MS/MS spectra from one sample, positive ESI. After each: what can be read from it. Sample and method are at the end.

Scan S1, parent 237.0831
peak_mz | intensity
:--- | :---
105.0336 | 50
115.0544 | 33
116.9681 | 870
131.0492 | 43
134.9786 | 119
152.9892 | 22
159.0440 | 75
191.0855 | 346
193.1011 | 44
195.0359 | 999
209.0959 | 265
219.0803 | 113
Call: Probably not a sample metabolite as such: calcium adduct ion, CaC8H21O3S+. This scan alone may not settle the call. RT 6.1 min.

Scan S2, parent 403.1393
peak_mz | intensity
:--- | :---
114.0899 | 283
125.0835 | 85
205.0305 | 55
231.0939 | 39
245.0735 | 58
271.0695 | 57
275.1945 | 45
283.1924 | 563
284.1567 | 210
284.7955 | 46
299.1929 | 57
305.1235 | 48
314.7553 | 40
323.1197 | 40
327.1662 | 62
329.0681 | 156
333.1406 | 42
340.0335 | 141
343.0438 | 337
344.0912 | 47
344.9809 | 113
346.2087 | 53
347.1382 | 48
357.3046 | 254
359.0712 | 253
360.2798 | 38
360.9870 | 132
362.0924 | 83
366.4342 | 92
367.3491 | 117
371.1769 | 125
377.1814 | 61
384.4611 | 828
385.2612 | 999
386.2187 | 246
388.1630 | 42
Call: The ion is C21H23O8+. This scan alone may not settle the call. Some main peaks are unassigned, so the spectrum may be mixed. RT 6.3 min.

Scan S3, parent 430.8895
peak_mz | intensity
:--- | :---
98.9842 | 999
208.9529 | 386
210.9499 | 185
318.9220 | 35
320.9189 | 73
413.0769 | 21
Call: Likely inorganic or metal-containing ion. RT 6.5 min.

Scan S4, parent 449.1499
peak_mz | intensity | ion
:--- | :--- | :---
106.8866 | 65 | 
109.0760 | 72 | 
128.9535 | 96 | 
154.0698 | 43 | 
190.0091 | 44 | 
260.9936 | 90 | C5H11O8P2+
270.9463 | 53 | 
273.1397 | 49 | 
280.9112 | 64 | 
337.0237 | 284 | C11H15O8P2+
388.2359 | 52 | 
393.0864 | 999 | C15H23O8P2+ (C4H8 lost)
440.4279 | 48 | 
449.1467 | 443 | C19H31O8P2+ (precursor)
Call: Ion formula probably C19H31O8P2+. This scan alone may not settle the call. RT 6.6 min.
Structure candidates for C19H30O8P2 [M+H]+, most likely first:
- CC(C)(C)c1ccc(OP2(=O)OCC3(COP(=O)(O)OC3)CO2)c(C(C)(C)C)c1 0.32
- none of these 0.68

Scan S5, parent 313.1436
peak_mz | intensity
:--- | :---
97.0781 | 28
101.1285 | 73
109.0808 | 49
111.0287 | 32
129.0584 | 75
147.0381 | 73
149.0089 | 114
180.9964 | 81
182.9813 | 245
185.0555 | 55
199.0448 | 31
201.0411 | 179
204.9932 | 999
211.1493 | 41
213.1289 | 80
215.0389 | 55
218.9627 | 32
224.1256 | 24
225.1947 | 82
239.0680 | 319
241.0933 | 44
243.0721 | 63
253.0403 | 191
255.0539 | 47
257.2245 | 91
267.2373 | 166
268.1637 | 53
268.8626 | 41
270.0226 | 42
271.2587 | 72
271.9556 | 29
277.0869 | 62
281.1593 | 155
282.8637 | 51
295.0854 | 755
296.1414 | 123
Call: The ion is C19H21O4+. This scan alone may not settle the call. Some main peaks are unassigned, so the spectrum may be mixed. RT 6.8 min.

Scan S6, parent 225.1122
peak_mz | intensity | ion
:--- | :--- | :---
91.0543 | 24 | 
93.0700 | 28 | 
95.0856 | 86 | C7H11+
97.0648 | 27 | 
99.0804 | 38 | 
105.0337 | 999 | C7H5O+
105.0697 | 44 | C8H9+
107.0857 | 41 | C8H11+
109.0649 | 33 | 
109.1012 | 79 | C8H13+
119.0858 | 28 | 
121.1013 | 23 | 
123.0809 | 36 | 
123.1171 | 80 | C9H15+
125.0963 | 44 | C8H13O+
133.1013 | 27 | 
137.0958 | 28 | 
137.1326 | 24 | 
147.0441 | 144 | C9H7O2+ (C3H10O2 lost)
147.1159 | 33 | 
151.1137 | 29 | 
165.0707 | 27 | 
165.1276 | 29 | 
166.0583 | 43 | 
166.9575 | 114 | 
168.1378 | 40 | 
179.0854 | 92 | 
179.1797 | 45 | 
182.1538 | 45 | 
184.8889 | 49 | 
197.0961 | 146 | 
197.1302 | 23 | 
207.0802 | 250 | 
207.1498 | 71 | 
207.1738 | 46 | 
210.1266 | 31 | 
Call: Ion formula probably C12H17O4+. RT 6.8 min.

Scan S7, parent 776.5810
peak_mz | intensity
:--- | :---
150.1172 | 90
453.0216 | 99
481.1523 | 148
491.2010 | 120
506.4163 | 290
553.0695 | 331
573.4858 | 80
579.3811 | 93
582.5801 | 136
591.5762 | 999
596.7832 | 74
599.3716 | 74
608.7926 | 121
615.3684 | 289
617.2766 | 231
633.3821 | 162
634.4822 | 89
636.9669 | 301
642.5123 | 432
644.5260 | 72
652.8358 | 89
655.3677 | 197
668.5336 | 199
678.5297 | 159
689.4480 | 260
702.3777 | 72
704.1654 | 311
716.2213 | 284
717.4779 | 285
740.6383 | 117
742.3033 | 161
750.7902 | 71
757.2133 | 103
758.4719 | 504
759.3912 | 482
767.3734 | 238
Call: Ion formula probably C42H83NO9P+. RT 6.9 min.

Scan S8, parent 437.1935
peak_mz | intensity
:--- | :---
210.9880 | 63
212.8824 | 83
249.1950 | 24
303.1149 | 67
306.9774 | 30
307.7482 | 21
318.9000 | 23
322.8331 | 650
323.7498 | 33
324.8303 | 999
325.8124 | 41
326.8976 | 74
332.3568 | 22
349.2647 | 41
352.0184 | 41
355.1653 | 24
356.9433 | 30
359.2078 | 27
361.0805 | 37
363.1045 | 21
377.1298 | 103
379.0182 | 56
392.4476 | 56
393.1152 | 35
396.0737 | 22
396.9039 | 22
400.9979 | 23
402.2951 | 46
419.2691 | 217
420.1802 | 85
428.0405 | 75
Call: Ion formula probably C24H30NaO6+. Some main peaks are unassigned, so the spectrum may be mixed. RT 7.8 min.

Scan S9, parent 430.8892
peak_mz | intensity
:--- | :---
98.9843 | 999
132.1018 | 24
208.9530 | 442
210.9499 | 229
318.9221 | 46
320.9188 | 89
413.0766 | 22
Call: Likely inorganic or metal-containing ion. RT 8.5 min.

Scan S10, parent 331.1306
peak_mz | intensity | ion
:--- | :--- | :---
98.9843 | 15 | 
101.0598 | 63 | C5H9O2+
175.0154 | 663 | C6H8O4P+
181.0259 | 18 | 
227.0465 | 52 | C10H12O4P+
231.0780 | 198 | C10H16O4P+
275.0677 | 188 | C11H16O6P+ (C4H8 lost)
331.1303 | 999 | C15H24O6P+ (precursor)
Call: Ion formula probably C15H24O6P+. RT 8.9 min.
Structure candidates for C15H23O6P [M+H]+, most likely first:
- CCCCOP(=O)(OCC1(CO)COC1)Oc1ccccc1 (in silico) 0.15
- none of these 0.85

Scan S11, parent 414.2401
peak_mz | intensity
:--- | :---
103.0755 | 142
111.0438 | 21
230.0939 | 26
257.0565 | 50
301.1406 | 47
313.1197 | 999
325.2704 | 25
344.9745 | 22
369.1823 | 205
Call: Mass differences fit C2H7N to 369.1823. By mass alone: 103.0755 C5H11O2+. Tentative formulas, best first: C23H32N3O4+ (score 0.31, explains 71%); C21H37NO5P+ (score 0.22, explains 71%). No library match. RT 9.5 min.

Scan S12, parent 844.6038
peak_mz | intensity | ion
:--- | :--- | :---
336.7729 | 23 | 
478.0406 | 33 | 
496.0168 | 66 | 
512.5663 | 36 | 
560.2781 | 23 | 
562.5119 | 42 | 
573.4648 | 22 | 
579.5497 | 33 | 
645.2657 | 21 | 
652.4336 | 56 | 
659.6080 | 999 | C40H84O4P+
660.2095 | 98 | 
714.8044 | 31 | 
751.4802 | 25 | 
755.1003 | 35 | 
757.6118 | 67 | C44H86O7P+ (C2HNO3 lost)
759.2784 | 252 | 
764.7844 | 74 | 
773.1329 | 40 | 
784.9099 | 92 | 
785.9775 | 26 | 
786.6140 | 43 | 
787.3541 | 28 | 
790.6295 | 21 | 
800.6307 | 85 | 
801.4742 | 41 | 
805.3551 | 44 | 
808.3226 | 85 | 
809.3260 | 48 | 
810.6207 | 91 | 
817.6187 | 61 | 
825.9445 | 40 | 
826.6763 | 219 | 
827.4404 | 75 | 
835.4712 | 27 | 
Call: Ion formula probably C46H87NO10P+. This scan alone may not settle the call. RT 9.6 min.

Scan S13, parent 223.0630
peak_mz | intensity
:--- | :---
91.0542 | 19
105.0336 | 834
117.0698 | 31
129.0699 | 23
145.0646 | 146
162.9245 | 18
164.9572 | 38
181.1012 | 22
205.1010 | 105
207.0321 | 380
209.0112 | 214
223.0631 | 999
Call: Likely siloxane background ion. This scan alone may not settle the call. RT 9.8 min.

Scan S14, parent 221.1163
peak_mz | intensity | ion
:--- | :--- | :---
105.0337 | 14 | C7H5O+
111.0444 | 7 | C6H7O2+
115.0545 | 18 | C9H7+
118.9843 | 14 | 
125.0596 | 14 | C7H9O2+ (C6H8O lost)
133.1011 | 10 | C10H13+ (C3H4O3 lost)
137.0597 | 79 | C8H9O2+ (C5H8O lost)
143.0492 | 21 | C10H7O+ (C3H10O2 lost)
151.1113 | 17 | C10H15O+ (C3H2O2 lost)
160.9265 | 8 | 
161.0313 | 9 | 
163.0762 | 6 | C10H11O2+ (C3H6O lost)
165.0546 | 142 | C9H9O3+ (C4H8 lost)
175.1122 | 22 | C12H15O+ (CH2O2 lost)
179.1060 | 6 | 
193.1010 | 42 | 
193.1222 | 156 | C12H17O2+ (CO lost)
203.0854 | 10 | 
221.1168 | 999 | C13H17O3+ (precursor)
Call: Likely formula C13H16O3 ([M+H]+, ion C13H17O3+). RT 9.9 min.
Structure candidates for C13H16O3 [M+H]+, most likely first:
- 8-methoxy-2,2-dimethyl-3,4-dihydrochromene-6-carbaldehyde, COc1cc(C=O)cc2c1OC(C)(C)CC2 0.25
- none of these 0.75

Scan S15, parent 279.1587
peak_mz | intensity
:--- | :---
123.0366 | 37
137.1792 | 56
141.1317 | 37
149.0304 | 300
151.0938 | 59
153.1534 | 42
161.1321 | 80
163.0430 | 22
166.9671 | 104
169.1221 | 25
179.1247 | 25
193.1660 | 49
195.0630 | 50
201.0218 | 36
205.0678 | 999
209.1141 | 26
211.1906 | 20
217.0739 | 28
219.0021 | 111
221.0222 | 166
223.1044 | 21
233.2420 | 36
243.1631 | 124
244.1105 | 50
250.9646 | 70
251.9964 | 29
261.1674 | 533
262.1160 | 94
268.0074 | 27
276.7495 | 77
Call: The ion is C16H23O4+. This scan alone may not settle the call. Some main peaks are unassigned, so the spectrum may be mixed. RT 10.0 min.

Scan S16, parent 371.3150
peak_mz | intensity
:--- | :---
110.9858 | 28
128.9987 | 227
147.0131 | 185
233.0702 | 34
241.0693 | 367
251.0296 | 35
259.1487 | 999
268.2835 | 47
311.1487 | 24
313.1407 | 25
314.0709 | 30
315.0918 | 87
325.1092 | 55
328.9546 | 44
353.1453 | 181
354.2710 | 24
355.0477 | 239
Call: The ion is C22H43O4+. This scan alone may not settle the call. Some main peaks are unassigned, so the spectrum may be mixed. RT 10.1 min.

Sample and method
Organism: Homo sapiens
MS platform: LTQ Orbitrap Velos
Strain: Calu-3
Time: 12 h
Method: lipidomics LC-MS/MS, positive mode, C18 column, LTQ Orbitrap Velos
Treatment: pandemic H1N1 influenza virus (Cal04)
Extract: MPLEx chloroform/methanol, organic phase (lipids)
Material: cultured lung cells, lipid extract
Title: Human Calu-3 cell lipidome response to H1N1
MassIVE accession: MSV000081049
